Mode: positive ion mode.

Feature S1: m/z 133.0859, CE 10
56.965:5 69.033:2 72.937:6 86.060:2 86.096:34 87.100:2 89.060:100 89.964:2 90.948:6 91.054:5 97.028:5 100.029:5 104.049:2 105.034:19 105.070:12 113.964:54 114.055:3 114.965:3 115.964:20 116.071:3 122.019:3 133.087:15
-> Fragments with one fitting formula: 89.060 C4H9O2+.

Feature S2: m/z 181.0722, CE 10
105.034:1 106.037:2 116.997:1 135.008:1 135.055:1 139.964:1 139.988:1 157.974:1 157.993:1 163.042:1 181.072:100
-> Best ion formula, uncertain: C7H9N4O2+. This spectrum alone may not be enough to confirm it.

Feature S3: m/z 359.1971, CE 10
183.065:1[C9H11O4+] 330.993:1 359.197:100[C20H27N2O4+ (precursor)]
-> C20H27N2O4+; most likely C20H26N2O4 as [M+H]+. No structure assigned. This scan alone may not settle the call. Confidence 0.80.

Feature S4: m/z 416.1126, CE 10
254.059:100[C10H12N3O3S+] 296.070:2 318.064:7[C12H16NO7S+ loss of C4H6N2O] 336.075:17[C12H18NO8S+ loss of C4H4N2] 416.111:7[C16H22N3O8S+ (precursor)]
-> Tentatively Cc1cc(NS(=O)(=O)c2ccc(NC3OC(CO)C(O)C(O)C3O)cc2)no1 (C16H21N3O8S, [M+H]+). Likely class: Benzene and substituted derivatives. Confidence 0.68.
Chance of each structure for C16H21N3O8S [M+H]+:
  Cc1cc(NS(=O)(=O)c2ccc(NC3OC(CO)C(O)C(O)C3O)cc2)no1 (68%)
  not listed (32%)

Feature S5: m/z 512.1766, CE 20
168.102:44[C9H14NO2+] 336.145:100[C17H22NO6+] 512.177:5[C23H30NO12+ (precursor)]
-> C23H30NO12+; most likely C23H29NO12 as [M+H]+. No structure assigned. Confidence 0.71.

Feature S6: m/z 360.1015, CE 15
149.060:1[C9H9O2+] 149.096:1[C10H13O+] 167.070:1[C9H11O3+] 242.048:3[C10H12NO4S+] 316.029:1 327.121:1[C17H17N3O4+•] 360.102:100[C17H18N3O4S+ (precursor)]
-> Best ion formula, uncertain: C17H18N3O4S+. Confidence 0.69.
Chance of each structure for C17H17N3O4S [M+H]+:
  Cc1c(OCC(O)C(=O)O)ccnc1CSc1nc2ccccc2[nH]1 (in silico) (19%)
  not listed (81%)

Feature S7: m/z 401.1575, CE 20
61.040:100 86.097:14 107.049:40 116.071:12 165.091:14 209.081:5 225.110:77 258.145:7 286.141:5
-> Fragments with one fitting formula: 165.091 C10H13O2+, 116.071 C5H10NO2+, 107.049 C7H7O+, 86.097 C5H12N+.

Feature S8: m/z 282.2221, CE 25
89.060:1 134.097:1[C9H12N+] 211.136:1[C15H17N+•] 282.222:100[C20H28N+ (precursor)]
-> C20H28N+; most likely C20H27N as [M+H]+. No structure assigned. Confidence 0.89.

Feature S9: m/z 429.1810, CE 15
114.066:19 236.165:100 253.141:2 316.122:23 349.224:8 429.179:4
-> Fragments with one fitting formula: 114.066 C4H8N3O+. Ranked ion formulas (unconfirmed): C18H29N4O6S+ 0.43.

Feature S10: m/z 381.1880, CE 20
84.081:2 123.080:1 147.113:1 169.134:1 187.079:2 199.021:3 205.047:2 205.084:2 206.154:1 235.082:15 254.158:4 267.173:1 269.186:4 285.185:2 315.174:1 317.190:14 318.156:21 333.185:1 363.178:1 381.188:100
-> Fragments with one fitting formula: 169.134 C9H17N2O+, 84.081 C5H10N+. Ranked ion formulas (unconfirmed): C16H33N2O4S2+ 0.35.

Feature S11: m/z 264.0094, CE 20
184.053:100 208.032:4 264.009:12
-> Precursor loses SO3 to 184.053. Ranked ion formulas (unconfirmed): C8H11NO5PS+ 0.41; C9H11ClNO4S+ 0.31; C10H11KNO3S+ 0.11.

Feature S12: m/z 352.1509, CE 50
56.965:8 70.029:8[C3H4NO+] 74.024:14[C2H4NO2+] 77.042:5 81.070:5[C6H9+] 84.081:13[C5H10N+] 84.960:5 93.037:5 95.085:5[C7H11+] 100.039:5[C4H6NO2+] 113.071:5[C5H9N2O+] 114.066:7[C4H8N3O+] 120.081:100[C8H10N+] 136.076:9[C8H10NO+] 142.050:5[C6H8NO3+] 145.065:6[C10H9O+] 159.077:6[C6H11N2O3+] 166.086:8[C9H12NO2+] 176.071:15[C10H10NO2+] 176.082:5[C9H10N3O+] 178.227:7 250.307:5
-> Best ion formula, uncertain: C16H22N3O6+. Confidence 0.54.
Chance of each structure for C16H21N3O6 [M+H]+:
  Ala-Asp-Phe, CC(N)C(=O)NC(CC(=O)O)C(=O)NC(Cc1ccccc1)C(=O)O (13%)
  Asp-Phe-Ala, CC(NC(=O)C(Cc1ccccc1)NC(=O)C(N)CC(=O)O)C(=O)O (4%)
  Ala-Phe-Asp, CC(N)C(=O)NC(Cc1ccccc1)C(=O)NC(CC(=O)O)C(=O)O (4%)
  Phe-Asp-Ala, CC(NC(=O)C(CC(=O)O)NC(=O)C(N)Cc1ccccc1)C(=O)O (3%)
  Phe-Ala-Asp, CC(NC(=O)C(N)Cc1ccccc1)C(=O)NC(CC(=O)O)C(=O)O (3%)
  not listed (73%)

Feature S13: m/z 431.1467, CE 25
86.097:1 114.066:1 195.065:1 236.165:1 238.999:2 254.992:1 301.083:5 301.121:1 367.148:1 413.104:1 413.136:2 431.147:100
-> Precursor loses H2O to 413.136. Fragments with one fitting formula: 114.066 C4H8N3O+, 86.097 C5H12N+.

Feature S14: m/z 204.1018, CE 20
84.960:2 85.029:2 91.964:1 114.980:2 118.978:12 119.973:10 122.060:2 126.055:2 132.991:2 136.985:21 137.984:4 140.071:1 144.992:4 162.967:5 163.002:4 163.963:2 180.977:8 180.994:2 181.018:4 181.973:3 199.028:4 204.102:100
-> Fragments with one fitting formula: 126.055 C6H8NO2+, 122.060 C7H8NO+, 85.029 C4H5O2+.

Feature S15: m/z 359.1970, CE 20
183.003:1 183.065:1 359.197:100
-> The ion is C20H27N2O4+. This scan alone may not settle the call.

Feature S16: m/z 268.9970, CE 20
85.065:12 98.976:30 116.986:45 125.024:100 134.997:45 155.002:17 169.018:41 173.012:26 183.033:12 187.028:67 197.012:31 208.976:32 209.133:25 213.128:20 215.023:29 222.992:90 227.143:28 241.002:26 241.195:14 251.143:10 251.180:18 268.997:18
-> Probably not a sample metabolite as such: calcium adduct ion, CaC9H9O7+. Confidence 0.63.

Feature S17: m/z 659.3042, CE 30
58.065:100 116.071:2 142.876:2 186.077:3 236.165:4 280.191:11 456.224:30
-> Precursor loses C8H13NO5 to 456.224. Fragments with one fitting formula: 58.065 C3H8N+.

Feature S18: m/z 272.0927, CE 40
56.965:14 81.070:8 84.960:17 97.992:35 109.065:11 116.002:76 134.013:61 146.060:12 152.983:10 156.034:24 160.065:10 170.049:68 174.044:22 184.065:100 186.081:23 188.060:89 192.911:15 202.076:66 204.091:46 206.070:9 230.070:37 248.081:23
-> Fragments with one fitting formula: 109.065 C7H9O+, 81.070 C6H9+.

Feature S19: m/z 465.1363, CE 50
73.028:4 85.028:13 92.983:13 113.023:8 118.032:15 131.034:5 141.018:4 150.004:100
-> Ranked ion formulas (unconfirmed): C18H29N2O8S2+ 0.64. Assuming C18H29N2O8S2+: main product ions: 141.018 C6H5O4+, 131.034 C5H7O4+, 118.032 C4H8NOS+, 113.023 C5H5O3+, 85.028 C4H5O2+, 73.028 C3H5O2+.

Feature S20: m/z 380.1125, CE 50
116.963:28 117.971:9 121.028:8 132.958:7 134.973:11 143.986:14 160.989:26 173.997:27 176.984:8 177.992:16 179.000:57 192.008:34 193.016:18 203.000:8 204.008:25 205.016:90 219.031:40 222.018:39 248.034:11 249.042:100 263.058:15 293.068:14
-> Ranked ion formulas (unconfirmed): C13H22N3O8S+ 0.52. Top candidate: [M+H]+ of C13H21N3O8S. Assuming C13H22N3O8S+: fragment formulas: 248.034 C7H10N3O5S+, 222.018 C5H8N3O5S+, 177.992 C3H4N3O4S+, 173.997 C4H4N3O3S+, 143.986 C3H2N3O2S+, 121.028 C7H5O2+.

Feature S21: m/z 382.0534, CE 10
206.081:3[C11H12NO3+] 302.096:7[C15H16N3O2S+ loss of SO3] 341.048:2 359.059:3 382.053:100[C15H16N3O5S2+ (precursor)]
-> C15H16N3O5S2+; most likely C15H15N3O5S2 as [M+H]+. No structure assigned. This scan alone may not settle the call. Confidence 0.83.

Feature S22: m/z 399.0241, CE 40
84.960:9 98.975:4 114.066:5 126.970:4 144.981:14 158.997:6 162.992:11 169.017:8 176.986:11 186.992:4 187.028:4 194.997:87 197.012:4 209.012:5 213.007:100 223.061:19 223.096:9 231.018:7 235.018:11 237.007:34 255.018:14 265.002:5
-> Likely metal adduct ion. Confidence 0.53.

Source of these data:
Study organism: Homo sapiens
Data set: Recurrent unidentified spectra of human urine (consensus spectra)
